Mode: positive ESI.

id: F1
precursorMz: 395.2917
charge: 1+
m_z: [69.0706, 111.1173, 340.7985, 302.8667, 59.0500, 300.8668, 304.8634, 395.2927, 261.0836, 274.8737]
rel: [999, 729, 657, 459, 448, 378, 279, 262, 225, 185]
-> Fragments with one fitting formula: 111.1173 C8H15+, 69.0706 C5H9+. Eluted at 43.7 min.

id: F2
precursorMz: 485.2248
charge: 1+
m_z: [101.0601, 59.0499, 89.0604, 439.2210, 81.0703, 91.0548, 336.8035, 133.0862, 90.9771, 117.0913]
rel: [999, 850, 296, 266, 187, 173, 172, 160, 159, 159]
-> Losses from the precursor: CH2O2 to 439.2210. Fragments with one fitting formula: 133.0862 C6H13O3+, 117.0913 C6H13O2+, 101.0601 C5H9O2+, 91.0548 C7H7+, 89.0604 C4H9O2+, 81.0703 C6H9+. Eluted at 43.7 min.

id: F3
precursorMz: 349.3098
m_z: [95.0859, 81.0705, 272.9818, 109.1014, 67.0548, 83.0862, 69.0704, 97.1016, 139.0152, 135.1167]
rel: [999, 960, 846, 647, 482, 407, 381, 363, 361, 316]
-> Best ion formula, uncertain: C23H41O2+. This spectrum alone may not be enough to confirm it. Eluted at 44.0 min.
Peaks: 135.1167 C10H15+ | 109.1014 C8H13+ | 97.1016 C7H13+ | 95.0859 C7H11+ | 83.0862 C6H11+ | 81.0705 C6H9+ | 69.0704 C5H9+ | 67.0548 C5H7+

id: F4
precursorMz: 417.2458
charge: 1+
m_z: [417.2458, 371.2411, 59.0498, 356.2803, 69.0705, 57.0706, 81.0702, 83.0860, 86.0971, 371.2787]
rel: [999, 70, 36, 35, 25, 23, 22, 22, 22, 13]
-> Losses from the precursor: CH2O2 to 371.2411. Fragments with one fitting formula: 86.0971 C5H12N+, 83.0860 C6H11+, 81.0702 C6H9+, 69.0705 C5H9+, 59.0498 C3H7O+, 57.0706 C4H9+. Eluted at 44.0 min.

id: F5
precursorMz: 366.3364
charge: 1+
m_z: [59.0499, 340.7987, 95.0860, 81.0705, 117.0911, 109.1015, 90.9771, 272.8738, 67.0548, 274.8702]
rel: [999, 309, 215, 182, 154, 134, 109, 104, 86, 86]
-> Fragments with one fitting formula: 117.0911 C6H13O2+, 109.1015 C8H13+, 95.0860 C7H11+, 81.0705 C6H9+, 67.0548 C5H7+. Eluted at 44.3 min.

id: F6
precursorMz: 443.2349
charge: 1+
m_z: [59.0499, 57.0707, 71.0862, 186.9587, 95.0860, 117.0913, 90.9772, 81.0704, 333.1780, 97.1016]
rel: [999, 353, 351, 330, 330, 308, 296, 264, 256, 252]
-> Fragments with one fitting formula: 117.0913 C6H13O2+, 97.1016 C7H13+, 95.0860 C7H11+, 81.0704 C6H9+, 71.0862 C5H11+. Eluted at 45.5 min.

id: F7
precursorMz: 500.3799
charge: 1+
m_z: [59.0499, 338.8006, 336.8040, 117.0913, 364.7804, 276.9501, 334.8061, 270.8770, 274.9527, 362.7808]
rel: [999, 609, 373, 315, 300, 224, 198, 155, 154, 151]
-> The ion is C24H54NO9+. This ion alone may not settle the call. Some main peaks are unassigned, so the spectrum may be mixed. Eluted at 45.6 min.

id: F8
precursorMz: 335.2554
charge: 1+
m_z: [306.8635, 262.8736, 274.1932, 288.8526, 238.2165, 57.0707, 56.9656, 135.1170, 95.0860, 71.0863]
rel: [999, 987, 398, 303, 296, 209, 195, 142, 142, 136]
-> Fragments with one fitting formula: 135.1170 C10H15+, 95.0860 C7H11+, 71.0863 C5H11+. Eluted at 45.6 min.

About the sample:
Source: Bathymodiolus gladius
Mass spectrometer: Q Exactive
Preparation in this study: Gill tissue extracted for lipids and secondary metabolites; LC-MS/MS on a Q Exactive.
This injection: material: gill tissue
Title: Bathymodiolus comp
Tags: metabolomics
